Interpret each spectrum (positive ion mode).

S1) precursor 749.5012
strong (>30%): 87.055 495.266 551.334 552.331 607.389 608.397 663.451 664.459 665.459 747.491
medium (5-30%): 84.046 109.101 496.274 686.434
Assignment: By mass alone: 109.101 C8H13+, 87.055 C3H7N2O+. Retention time: 775 s.

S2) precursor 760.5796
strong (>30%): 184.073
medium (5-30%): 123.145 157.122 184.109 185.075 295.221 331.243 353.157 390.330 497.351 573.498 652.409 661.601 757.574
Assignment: Lipid PC 34:1 (C42H82NO8P, [M+H]+); chains and positions are not fixed. This scan alone may not settle the call. Retention time: 699 s.
Peak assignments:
- 573.498 C34H70O4P+
- 331.243 C25H31+
- 184.109 C6H19NO3P+
- 184.073 C5H15NO4P+
- 157.122 C9H17O2+

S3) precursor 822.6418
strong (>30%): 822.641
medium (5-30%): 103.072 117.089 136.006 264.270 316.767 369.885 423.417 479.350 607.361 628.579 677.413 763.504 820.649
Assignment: Tentative composition C46H89NNaO9+. Another ion of the same compound would help confirm this. Retention time: 714 s.

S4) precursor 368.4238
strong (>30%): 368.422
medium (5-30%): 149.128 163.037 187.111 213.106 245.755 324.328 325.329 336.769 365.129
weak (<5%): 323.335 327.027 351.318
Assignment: Tentative composition C25H54N+. This scan alone may not settle the call. Retention time: 728 s.

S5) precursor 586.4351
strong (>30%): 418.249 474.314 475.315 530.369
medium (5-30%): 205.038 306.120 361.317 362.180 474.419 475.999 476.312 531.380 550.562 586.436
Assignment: Tentative composition C38H56N3O2+. This scan alone may not settle the call. Retention time: 703 s.
Peak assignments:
- 586.436 C38H56N3O2+ (precursor)
- 474.314 C30H40N3O2+
- 418.249 C26H32N3O2+

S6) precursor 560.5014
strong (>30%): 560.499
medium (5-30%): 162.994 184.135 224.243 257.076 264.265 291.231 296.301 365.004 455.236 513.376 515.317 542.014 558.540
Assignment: Composition C34H67NNaO3+; not identified further. Another ion of the same compound would help confirm this. Retention time: 754 s.

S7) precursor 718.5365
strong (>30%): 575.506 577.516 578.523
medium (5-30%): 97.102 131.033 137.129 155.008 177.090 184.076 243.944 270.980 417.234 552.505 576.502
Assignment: Composition C39H77NO8P+; not identified further. Retention time: 789 s.

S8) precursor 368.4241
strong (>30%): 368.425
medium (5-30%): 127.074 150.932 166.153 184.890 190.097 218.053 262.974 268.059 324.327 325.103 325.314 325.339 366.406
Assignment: Tentative composition C25H54N+. This scan alone may not settle the call. Retention time: 791 s.

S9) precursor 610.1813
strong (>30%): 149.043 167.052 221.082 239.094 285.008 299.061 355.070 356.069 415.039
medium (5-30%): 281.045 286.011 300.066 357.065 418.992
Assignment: Likely siloxane background ion. Retention time: 751 s.

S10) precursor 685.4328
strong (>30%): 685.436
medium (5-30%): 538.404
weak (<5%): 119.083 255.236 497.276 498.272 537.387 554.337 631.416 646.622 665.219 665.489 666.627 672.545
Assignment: Tentative composition C42H63NaO4P+. Another ion of the same compound would help confirm this. Retention time: 771 s.

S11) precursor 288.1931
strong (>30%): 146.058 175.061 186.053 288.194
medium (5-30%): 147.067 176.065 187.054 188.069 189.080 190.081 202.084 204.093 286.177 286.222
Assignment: No annotation. Retention time: 758 s.

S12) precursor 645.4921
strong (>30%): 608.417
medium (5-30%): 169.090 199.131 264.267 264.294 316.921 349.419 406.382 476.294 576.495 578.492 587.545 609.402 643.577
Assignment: Tentative composition C35H70N2O6P+. This scan alone may not settle the call. Some main peaks are unassigned, so the spectrum may be mixed. Retention time: 707 s.

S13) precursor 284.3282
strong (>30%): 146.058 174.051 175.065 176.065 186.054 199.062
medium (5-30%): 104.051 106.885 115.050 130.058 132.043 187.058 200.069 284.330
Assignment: Not annotated. Retention time: 693 s.

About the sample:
Source given for the study: Homo sapiens
Acquired on: maXis
Preparation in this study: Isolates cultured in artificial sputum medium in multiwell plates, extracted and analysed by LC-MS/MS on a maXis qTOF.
Medium: artificial sputum medium
Material: culture
Study: CF Strains ASM Media
Accession: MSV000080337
